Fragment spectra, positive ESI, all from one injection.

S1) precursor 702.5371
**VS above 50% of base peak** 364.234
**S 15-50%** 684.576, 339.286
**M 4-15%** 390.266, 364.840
Best ion formula, uncertain: C39H77NO7P+. Class: Glycerophospholipids. This scan alone may not settle the call. tR 47.9 min.
Peak assignments: 339.286 = C21H39O3+

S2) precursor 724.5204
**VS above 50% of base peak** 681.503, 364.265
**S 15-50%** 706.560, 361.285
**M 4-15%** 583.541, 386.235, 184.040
Best ion formula, uncertain: C41H75NO7P+. tR 48.4 min.

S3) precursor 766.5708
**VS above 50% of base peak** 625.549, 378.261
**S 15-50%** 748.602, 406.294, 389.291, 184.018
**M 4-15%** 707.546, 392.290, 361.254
Composition C44H81NO7P+; not identified further. This scan alone may not settle the call. tR 50.1 min.
Peak assignments: 378.261 = C22H36NO4+; 389.291 = C24H39NO3+•; 392.290 = C20H43NO4P+; 625.549 = C42H73O3+ (C2H8NO4P lost)

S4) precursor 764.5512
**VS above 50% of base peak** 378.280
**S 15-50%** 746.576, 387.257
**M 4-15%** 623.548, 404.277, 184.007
Best ion formula, uncertain: C44H79NO7P+. This scan alone may not settle the call. tR 46.6 min.

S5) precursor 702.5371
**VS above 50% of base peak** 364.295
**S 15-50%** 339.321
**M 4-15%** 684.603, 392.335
Composition C39H77NO7P+; not identified further. This scan alone may not settle the call. tR 48.9 min.
Peak assignments: 364.295 = C19H43NO3P+

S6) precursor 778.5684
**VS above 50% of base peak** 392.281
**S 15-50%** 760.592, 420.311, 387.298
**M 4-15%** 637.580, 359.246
Tentatively the lipid PE 40:4 (C45H82NO8P, [M+H-H2O]+). This scan alone may not settle the call. tR 51.5 min.
Peak assignments: 387.298 = C22H44O3P+

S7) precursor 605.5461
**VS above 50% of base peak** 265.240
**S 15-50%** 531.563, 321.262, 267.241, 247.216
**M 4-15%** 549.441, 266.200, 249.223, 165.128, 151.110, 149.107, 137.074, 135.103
Composition C39H73O4+; not identified further. This scan alone may not settle the call. tR 51.4 min.

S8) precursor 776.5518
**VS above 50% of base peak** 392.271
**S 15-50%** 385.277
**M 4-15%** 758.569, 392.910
Composition C45H79NO7P+; not identified further. This scan alone may not settle the call. tR 47.5 min.

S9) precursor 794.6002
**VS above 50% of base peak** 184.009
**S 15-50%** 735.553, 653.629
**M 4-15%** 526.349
Best ion formula, uncertain: C46H85NO7P+. This scan alone may not settle the call. tR 47.9 min.

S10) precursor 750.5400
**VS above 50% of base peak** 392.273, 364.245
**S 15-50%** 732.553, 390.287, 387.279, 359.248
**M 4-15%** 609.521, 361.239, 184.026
Best ion formula, uncertain: C43H77NO7P+. Class: Glycerophospholipids. tR 46.4 min.
Peak assignments: 184.026 = C8H9O3P+•; 361.239 = C25H31NO+•; 364.245 = C21H34NO4+; 609.521 = C41H69O3+ (C2H8NO4P lost)

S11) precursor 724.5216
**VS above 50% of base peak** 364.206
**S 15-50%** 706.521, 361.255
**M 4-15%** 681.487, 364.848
Best ion formula, uncertain: C41H75NO7P+. This scan alone may not settle the call. tR 49.9 min.

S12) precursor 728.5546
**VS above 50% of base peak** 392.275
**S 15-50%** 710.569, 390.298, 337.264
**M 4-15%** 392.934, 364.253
Best ion formula, uncertain: C41H79NO7P+. tR 50.0 min.

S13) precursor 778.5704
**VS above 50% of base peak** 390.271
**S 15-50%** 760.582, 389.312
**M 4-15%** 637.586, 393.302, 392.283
Composition C45H81NO7P+; not identified further. This scan alone may not settle the call. tR 47.3 min.

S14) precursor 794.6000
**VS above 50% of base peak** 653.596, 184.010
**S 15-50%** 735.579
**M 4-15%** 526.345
Best ion formula, uncertain: C46H85NO7P+. This scan alone may not settle the call. Some main peaks are unassigned, so the spectrum may be mixed. tR 49.6 min.

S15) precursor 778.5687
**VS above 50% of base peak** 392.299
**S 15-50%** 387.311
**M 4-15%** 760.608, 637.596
Composition C45H81NO7P+; not identified further. This scan alone may not settle the call. tR 49.3 min.

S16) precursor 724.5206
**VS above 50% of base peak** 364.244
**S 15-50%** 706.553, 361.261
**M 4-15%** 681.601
Best ion formula, uncertain: C41H75NO7P+. Class: Glycerophospholipids. This scan alone may not settle the call. tR 51.2 min.
Peak assignments: 364.244 = C21H34NO4+

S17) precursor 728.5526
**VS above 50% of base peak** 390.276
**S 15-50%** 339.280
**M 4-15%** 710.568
C41H79NO7P+; most likely C41H78NO7P as [M+H]+. No structure assigned. This scan alone may not settle the call. tR 49.0 min.

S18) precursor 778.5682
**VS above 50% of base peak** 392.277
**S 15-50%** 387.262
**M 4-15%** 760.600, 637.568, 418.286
Best ion formula, uncertain: C45H81NO7P+. This scan alone may not settle the call. tR 50.4 min.
Peak assignments: 387.262 = C21H40O4P+; 392.277 = C23H38NO4+

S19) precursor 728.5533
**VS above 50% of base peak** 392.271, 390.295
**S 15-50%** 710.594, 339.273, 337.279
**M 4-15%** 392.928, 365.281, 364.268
Composition C41H79NO7P+; not identified further. This scan alone may not settle the call. tR 51.2 min.

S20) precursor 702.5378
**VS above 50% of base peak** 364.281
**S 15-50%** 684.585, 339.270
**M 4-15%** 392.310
Composition C39H77NO7P+; not identified further. This scan alone may not settle the call. tR 51.3 min.
Peak assignments: 364.281 = C22H38NO3+

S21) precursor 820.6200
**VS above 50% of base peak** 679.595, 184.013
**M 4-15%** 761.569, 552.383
Best ion formula, uncertain: C48H87NO7P+. This scan alone may not settle the call. tR 50.7 min.
Peak assignments: 761.569 = C45H80NO6P+•

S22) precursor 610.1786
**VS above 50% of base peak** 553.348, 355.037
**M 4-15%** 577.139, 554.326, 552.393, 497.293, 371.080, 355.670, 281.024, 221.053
Likely siloxane background ion. This scan alone may not settle the call. tR 47.3 min.

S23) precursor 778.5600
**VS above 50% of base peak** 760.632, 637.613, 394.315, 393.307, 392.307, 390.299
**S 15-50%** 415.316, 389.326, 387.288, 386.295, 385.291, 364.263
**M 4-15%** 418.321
Best ion formula, uncertain: C45H79NO7P+. What was isolated is the M+2 isotope of that ion. tR 48.3 min.

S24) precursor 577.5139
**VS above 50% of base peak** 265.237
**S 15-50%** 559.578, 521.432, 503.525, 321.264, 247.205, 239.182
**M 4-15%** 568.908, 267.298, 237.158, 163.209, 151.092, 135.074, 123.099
Composition C37H69O4+; not identified further. This scan alone may not settle the call. tR 50.8 min.

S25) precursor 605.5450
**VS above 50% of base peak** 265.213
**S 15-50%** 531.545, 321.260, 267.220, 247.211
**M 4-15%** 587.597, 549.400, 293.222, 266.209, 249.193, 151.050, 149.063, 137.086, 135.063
Best ion formula, uncertain: C39H73O4+. This scan alone may not settle the call. tR 50.3 min.

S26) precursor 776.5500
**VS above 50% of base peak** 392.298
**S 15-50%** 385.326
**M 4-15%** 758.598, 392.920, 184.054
Best ion formula, uncertain: C45H79NO7P+. This scan alone may not settle the call. tR 48.6 min.

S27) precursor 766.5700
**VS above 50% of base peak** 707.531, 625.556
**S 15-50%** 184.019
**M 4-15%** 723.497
Best ion formula, uncertain: C44H81NO7P+. This scan alone may not settle the call. tR 47.4 min.

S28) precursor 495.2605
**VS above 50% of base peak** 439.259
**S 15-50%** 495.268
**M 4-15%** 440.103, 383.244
Best ion formula, uncertain: C30H40O4P+. This scan alone may not settle the call. Some main peaks are unassigned, so the spectrum may be mixed. tR 47.3 min.

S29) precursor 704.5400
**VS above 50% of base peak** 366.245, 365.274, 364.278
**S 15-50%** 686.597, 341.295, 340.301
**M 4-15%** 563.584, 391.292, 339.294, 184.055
Best ion formula, uncertain: C42H74NO7+. This scan alone may not settle the call. tR 48.2 min.
Peak assignments: 366.245 = C17H36NO7+

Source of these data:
Species: Homo sapiens
Mass spectrometer: LTQ Orbitrap Velos
Preparation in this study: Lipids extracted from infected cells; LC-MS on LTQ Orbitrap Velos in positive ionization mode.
Treatment: icSARS-CoV delta ORF6 mutant infection
Dose: MOI 5
Method: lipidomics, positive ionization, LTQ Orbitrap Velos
Time: 60 h post-infection
Material: cells
Strain: 2B4
Title: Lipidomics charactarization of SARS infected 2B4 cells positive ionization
